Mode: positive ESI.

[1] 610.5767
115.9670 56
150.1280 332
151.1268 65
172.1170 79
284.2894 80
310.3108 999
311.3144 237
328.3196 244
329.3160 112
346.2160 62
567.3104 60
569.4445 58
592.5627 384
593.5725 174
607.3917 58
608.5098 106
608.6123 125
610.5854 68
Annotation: Ion C38H76NO4+, likely [M+H]+ of C38H75NO4; structure open. Confidence 0.91. tR 855 s.
Assigned peaks: 592.5627 = C38H74NO3+ (H2O lost); 329.3160 = C24H41+; 328.3196 = C20H42NO2+; 310.3108 = C20H40NO+; 150.1280 = C10H16N+

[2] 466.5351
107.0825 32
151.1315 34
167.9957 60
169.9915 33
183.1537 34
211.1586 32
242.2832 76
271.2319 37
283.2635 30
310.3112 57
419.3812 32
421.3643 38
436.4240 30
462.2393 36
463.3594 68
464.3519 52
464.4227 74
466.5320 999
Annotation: Ion formula probably C32H68N+. This scan alone may not settle the call. tR 859 s.

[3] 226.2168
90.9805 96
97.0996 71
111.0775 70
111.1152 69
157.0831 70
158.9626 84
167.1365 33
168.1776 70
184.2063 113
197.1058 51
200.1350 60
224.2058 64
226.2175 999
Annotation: Ion formula probably C14H28NO+. This scan alone may not settle the call. tR 846 s.

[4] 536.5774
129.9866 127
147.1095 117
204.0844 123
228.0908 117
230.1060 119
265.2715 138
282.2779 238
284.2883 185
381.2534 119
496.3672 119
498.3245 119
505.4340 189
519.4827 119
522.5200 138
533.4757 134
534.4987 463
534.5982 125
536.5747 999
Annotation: Ion formula probably C36H74NO+. This scan alone may not settle the call. Much of the strong signal is not assigned to this ion. tR 860 s.

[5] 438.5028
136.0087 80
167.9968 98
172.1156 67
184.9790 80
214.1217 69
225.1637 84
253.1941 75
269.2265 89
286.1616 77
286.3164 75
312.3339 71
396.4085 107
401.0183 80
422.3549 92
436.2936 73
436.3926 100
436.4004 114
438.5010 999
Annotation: Ion formula probably C30H64N+. This scan alone may not settle the call. tR 859 s.

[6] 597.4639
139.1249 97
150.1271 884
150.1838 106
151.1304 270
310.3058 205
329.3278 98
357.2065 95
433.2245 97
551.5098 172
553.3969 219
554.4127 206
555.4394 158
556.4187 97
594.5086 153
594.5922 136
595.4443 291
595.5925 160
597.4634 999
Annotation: Unknown. tR 858 s.

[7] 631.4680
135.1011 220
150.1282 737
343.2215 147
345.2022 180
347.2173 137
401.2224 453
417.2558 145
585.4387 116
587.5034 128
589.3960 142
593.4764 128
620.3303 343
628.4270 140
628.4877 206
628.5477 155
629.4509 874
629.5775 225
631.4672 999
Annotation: By mass alone: 150.1282 C10H16N+. tR 848 s.

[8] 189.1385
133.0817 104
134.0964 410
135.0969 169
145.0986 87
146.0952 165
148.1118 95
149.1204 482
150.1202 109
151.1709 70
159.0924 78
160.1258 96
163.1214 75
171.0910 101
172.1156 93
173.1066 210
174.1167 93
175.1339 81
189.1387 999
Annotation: Ion formula probably C12H17N2+. Confidence 0.68. tR 851 s.
Chance of each structure for C12H16N2 [M+H]+: 0.09 2-[4-(dimethylamino)-3,5-dimethylphenyl]acetonitrile, Cc1cc(CC#N)cc(C)c1N(C)C; 0.06 2-[2-(dimethylamino)-4,5-dimethylphenyl]acetonitrile, Cc1cc(CC#N)c(N(C)C)cc1C; 0.85 none of these
Assigned peaks: 189.1387 = C12H17N2+ precursor; 173.1066 = C11H13N2+ (CH4 lost); 163.1214 = C10H15N2+ (C2H2 lost); 159.0924 = C10H11N2+ (C2H6 lost); 148.1118 = C10H14N+ (C2H3N lost); 146.0952 = C10H12N+ (C2H5N lost); 134.0964 = C9H12N+ (C3H5N lost)

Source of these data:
Source given for the study: mixed oral bacterial isolates
Instrument: maXis
Preparation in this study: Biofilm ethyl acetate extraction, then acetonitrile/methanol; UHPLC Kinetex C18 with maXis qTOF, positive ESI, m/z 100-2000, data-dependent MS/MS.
This injection: material: biofilm extract
Dataset: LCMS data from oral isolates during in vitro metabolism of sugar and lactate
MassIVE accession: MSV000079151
